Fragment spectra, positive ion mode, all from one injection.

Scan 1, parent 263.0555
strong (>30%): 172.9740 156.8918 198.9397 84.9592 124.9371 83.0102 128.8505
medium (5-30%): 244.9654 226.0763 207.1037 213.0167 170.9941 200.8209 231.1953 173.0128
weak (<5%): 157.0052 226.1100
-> Likely inorganic or metal-containing ion. Retention time: 809 s.

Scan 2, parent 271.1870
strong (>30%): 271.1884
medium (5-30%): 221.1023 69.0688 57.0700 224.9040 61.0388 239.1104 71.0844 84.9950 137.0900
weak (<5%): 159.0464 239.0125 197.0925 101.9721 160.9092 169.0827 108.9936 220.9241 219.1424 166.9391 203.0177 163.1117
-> No confident formula. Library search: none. Retention time: 820 s.

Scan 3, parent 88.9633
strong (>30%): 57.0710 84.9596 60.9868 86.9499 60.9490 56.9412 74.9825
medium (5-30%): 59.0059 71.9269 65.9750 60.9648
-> Likely inorganic or metal-containing ion. Retention time: 823 s.

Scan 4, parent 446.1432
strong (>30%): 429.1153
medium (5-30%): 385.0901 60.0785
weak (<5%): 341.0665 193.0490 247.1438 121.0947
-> Best ion formula, uncertain: C22H24NO9+. This ion alone may not settle the call. Retention time: 832 s.
Fragment ions: m/z 429.1153 C22H21O9+; m/z 385.0901 C20H17O8+

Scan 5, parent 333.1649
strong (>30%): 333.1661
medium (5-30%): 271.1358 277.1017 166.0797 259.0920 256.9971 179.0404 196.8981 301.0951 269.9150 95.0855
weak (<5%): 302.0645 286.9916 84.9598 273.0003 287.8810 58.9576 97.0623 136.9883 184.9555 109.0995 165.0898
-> Losses from the precursor: C4H8 to 277.1017. No confident formula. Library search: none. Retention time: 833 s.

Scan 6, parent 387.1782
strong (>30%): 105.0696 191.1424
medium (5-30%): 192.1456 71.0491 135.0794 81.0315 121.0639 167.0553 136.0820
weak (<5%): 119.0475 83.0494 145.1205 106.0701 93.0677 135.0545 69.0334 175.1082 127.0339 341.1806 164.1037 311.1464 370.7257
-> C22H27O6+; most likely C22H26O6 as [M+H]+. No structure assigned. Retention time: 834 s.
Fragment ions: m/z 191.1424 C13H19O+; m/z 167.0553 C5H11O6+; m/z 135.0794 C9H11O+; m/z 121.0639 C8H9O+; m/z 105.0696 C8H9+; m/z 83.0494 C5H7O+; m/z 71.0491 C4H7O+
Chance of each structure for C22H26O6 [M+H]+: Cc1ccc(C2OC3COC(c4ccc(C)cc4)OC3C(C(O)CO)O2)cc1, p=38%; Cc1ccc(C2OC3COC(c4ccccc4C)OC3C(C(O)CO)O2)cc1, p=12%; Cc1cccc(C2OC3COC(c4cccc(C)c4)OC3C(C(O)CO)O2)c1, p=9%; Cc1ccc(COC2OC3COC(c4ccc(C)cc4)OC3C(O)C2O)cc1, p=4%; Cc1ccccc1C1OC2COC(c3ccccc3C)OC2C(C(O)CO)O1, p=4%; other, p=33%

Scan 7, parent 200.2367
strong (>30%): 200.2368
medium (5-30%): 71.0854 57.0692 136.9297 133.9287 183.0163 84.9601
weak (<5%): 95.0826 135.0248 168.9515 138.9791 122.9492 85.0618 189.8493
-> The ion is C13H30N+. A better scan would help confirm this. Retention time: 840 s.
Fragment ions: m/z 200.2368 C13H30N+ (precursor); m/z 71.0854 C5H11+; m/z 57.0692 C4H9+

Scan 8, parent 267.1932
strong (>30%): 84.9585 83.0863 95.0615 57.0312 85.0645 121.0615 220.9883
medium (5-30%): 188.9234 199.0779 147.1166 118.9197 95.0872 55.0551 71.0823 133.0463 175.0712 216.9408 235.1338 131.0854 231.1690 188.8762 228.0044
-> Best ion formula, uncertain: C16H27O3+. This spectrum alone may not be enough to confirm it. Much of the strong signal is not assigned to this ion. Retention time: 844 s.

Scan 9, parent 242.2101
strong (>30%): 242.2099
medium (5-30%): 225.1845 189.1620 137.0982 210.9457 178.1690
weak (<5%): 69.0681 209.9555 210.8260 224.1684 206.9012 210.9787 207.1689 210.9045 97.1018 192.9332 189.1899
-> The ion is C14H28NO2+. Retention time: 846 s.

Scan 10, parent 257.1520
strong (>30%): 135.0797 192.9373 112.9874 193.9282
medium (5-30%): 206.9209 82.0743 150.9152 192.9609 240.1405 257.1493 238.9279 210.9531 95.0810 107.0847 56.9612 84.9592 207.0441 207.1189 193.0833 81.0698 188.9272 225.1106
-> Tentatively Xylenol, Cc1cc(Cc2cc(C)c(O)c(C)c2)cc(C)c1O (C17H20O2, [M+H]+). Much of the strong signal is not assigned to this ion. Retention time: 847 s.

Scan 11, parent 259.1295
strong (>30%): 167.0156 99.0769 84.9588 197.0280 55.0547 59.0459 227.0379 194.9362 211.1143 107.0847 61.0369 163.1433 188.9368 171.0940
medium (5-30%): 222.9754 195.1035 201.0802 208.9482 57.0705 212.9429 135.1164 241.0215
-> No confident formula. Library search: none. Retention time: 850 s.

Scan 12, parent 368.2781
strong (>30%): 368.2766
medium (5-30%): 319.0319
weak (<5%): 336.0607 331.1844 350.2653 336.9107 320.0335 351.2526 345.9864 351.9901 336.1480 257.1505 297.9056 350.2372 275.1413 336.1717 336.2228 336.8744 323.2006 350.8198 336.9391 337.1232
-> Best ion formula, uncertain: C21H38NO4+. A better scan would help confirm this. Retention time: 852 s.

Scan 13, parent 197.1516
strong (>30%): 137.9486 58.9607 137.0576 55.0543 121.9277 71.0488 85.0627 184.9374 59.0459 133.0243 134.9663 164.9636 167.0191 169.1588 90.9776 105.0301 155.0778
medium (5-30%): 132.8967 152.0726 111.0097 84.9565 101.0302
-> Best ion formula, uncertain: C12H21O2+. A better scan would help confirm this. Much of the strong signal is not assigned to this ion. Retention time: 855 s.

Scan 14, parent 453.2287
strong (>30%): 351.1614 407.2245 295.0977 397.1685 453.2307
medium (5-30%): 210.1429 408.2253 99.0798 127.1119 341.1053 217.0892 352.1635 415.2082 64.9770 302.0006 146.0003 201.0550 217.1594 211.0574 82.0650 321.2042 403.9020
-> Losses from the precursor: CH2O2 to 407.2245. No confident formula. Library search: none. Retention time: 856 s.

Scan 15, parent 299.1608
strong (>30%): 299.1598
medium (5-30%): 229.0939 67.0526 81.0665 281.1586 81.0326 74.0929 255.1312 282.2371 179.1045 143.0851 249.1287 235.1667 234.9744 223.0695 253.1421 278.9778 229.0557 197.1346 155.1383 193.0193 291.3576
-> No confident formula. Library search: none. Retention time: 857 s.

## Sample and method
Organism or sample type: Mus musculus
MS platform: 6545 Q-TOF LC/MS
Latitude and longitude as deposited: 40.00 N, 83.02 W
Treatment: untreated
Health: healthy
Material: bronchoalveolar lavage fluid
Extract: chloroform-methanol-water (1:3:1)
Title: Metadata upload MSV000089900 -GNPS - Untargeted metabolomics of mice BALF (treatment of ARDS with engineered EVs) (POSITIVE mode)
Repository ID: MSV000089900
